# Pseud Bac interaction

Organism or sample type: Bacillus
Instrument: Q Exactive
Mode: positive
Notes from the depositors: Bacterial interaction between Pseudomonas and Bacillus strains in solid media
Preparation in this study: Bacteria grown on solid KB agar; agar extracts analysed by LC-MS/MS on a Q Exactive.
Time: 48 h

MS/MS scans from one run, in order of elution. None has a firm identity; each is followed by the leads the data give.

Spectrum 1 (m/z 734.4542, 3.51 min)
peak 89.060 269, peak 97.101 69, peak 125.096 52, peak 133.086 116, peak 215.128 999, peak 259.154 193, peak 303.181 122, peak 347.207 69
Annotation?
Likely formula C33H64O16 ([M+NH4]+, ion C33H68NO16+).
Peak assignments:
- 347.207 C17H31O7+
- 303.181 C15H27O6+
- 259.154 C13H23O5+
- 215.128 C11H19O4+
- 133.086 C6H13O3+
- 125.096 C8H13O+
- 97.101 C7H13+
- 89.060 C4H9O2+

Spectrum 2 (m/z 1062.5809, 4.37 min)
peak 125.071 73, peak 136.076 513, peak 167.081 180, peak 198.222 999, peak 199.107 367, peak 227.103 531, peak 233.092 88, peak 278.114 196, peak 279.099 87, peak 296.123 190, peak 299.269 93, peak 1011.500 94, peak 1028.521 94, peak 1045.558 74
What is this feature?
Best ion formula, uncertain: C49H80N11O15+.
Peak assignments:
- 1045.558 C49H77N10O15+ (NH3 lost)
- 299.269 C17H35N2O2+
- 296.123 C13H18N3O5+
- 233.092 C12H13N2O3+
- 227.103 C10H15N2O4+
- 199.107 C9H15N2O3+
- 198.222 C13H28N+
- 167.081 C8H11N2O2+
- 136.076 C8H10NO+
- 125.071 C6H9N2O+
Chance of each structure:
- 0.07 C15 bacillomycin D, CCCCCCCCCCCCC1CC(=O)NC(CC(N)=O)C(=O)NC(Cc2ccc(O)cc2)C(=O)NC(CC(N)=O)C(=O)N2CCCC2C(=O)NC(CCC(=O)O)C(=O)NC(CO)C(=O)NC(C(C)O)C(=O)N1 as [M+NH4]+
- 0.04 Cyclodysidin D, CCCCCCCCCCCCCCC1CC(=O)NC(CO)C(=O)NC(CCC(N)=O)C(=O)NC(CC(N)=O)C(=O)NC(Cc2ccc(O)cc2)C(=O)NC(CC(N)=O)C(=O)NC(CO)C(=O)NC(C(C)O)C(=O)N1 as [M+H]+
- 0.89 something else

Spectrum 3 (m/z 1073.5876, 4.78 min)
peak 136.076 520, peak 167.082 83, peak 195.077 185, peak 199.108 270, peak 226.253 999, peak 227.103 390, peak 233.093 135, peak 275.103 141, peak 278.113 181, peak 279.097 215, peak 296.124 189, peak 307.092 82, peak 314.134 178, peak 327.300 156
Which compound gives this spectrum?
Best ion formula, uncertain: C51H81N10O15+.
Peak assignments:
- 327.300 C19H39N2O2+
- 314.134 C13H20N3O6+
- 307.092 C14H15N2O6+
- 296.124 C13H18N3O5+
- 279.097 C13H15N2O5+
- 278.113 C13H16N3O4+
- 233.093 C12H13N2O3+
- 227.103 C10H15N2O4+
- 226.253 C15H32N+
- 199.108 C9H15N2O3+
- 195.077 C9H11N2O3+
- 167.082 C8H11N2O2+
- 136.076 C8H10NO+
Chance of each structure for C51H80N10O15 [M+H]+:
- 0.08 Anteiso-C17 bacillomycin D, CCC(C)CCCCCCCCCCC1CC(=O)NC(CC(N)=O)C(=O)NC(Cc2ccc(O)cc2)C(=O)NC(CC(N)=O)C(=O)N2CCCC2C(=O)NC(CCC(=O)O)C(=O)NC(CO)C(=O)NC(C(C)O)C(=O)N1
- 0.07 Iso-C17 bacillomycin D, CC(C)CCCCCCCCCCCC1CC(=O)NC(CC(N)=O)C(=O)NC(Cc2ccc(O)cc2)C(=O)NC(CC(N)=O)C(=O)N2CCCC2C(=O)NC(CCC(=O)O)C(=O)NC(CO)C(=O)NC(C(C)O)C(=O)N1
- 0.85 something else

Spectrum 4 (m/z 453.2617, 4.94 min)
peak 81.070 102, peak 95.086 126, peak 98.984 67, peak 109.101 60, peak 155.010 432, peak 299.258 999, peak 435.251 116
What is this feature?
Best ion formula, uncertain: C21H42O8P+. Class: Glycerophospholipids.
Peak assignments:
- 435.251 C21H40O7P+ (H2O lost)
- 299.258 C18H35O3+
- 155.010 C3H8O5P+
- 109.101 C8H13+
- 98.984 H4O4P+
- 95.086 C7H11+
- 81.070 C6H9+

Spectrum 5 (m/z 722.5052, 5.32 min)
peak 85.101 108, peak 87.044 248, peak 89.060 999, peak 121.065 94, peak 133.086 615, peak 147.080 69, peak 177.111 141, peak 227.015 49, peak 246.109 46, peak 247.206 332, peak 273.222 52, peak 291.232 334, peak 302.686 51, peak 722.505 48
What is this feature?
[M+NH4]+ of C37H68O12; a weak lead is CCCCCCCCCc1ccc(OCCOCCOCCOCCOCCOCCOCCOCCOCCOCCOCCO)cc1 or something close to it. Class: Phenol ethers.
Peak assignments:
- 722.505 precursor
- 291.232 C19H31O2+
- 273.222 C19H29O+
- 247.206 C17H27O+
- 177.111 C8H17O4+
- 147.080 C10H11O+
- 133.086 C6H13O3+
- 121.065 C8H9O+
- 89.060 C4H9O2+
- 87.044 C4H7O2+
- 85.101 C6H13+
Chance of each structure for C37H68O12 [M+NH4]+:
- 0.37 CCCCCCCCCc1ccc(OCCOCCOCCOCCOCCOCCOCCOCCOCCOCCOCCO)cc1
- 0.11 CCCCCCC(C)(C)c1ccc(OCCOCCOCCOCCOCCOCCOCCOCCOCCOCCOCCO)cc1
- 0.06 CCC(C)CCC(CC)c1ccc(OCCOCCOCCOCCOCCOCCOCCOCCOCCOCCOCCO)cc1
- 0.46 something else

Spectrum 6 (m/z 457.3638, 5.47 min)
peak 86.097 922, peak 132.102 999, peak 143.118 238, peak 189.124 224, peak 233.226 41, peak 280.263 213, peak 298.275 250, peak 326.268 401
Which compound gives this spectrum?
Likely formula C25H48N2O5 ([M+H]+, ion C25H49N2O5+). Class: Carboxylic acids and derivatives.
Peak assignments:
- 326.268 C19H36NO3+
- 298.275 C18H36NO2+
- 280.263 C18H34NO+
- 233.226 C17H29+
- 189.124 C8H17N2O3+
- 143.118 C7H15N2O+
- 132.102 C6H14NO2+
- 86.097 C5H12N+
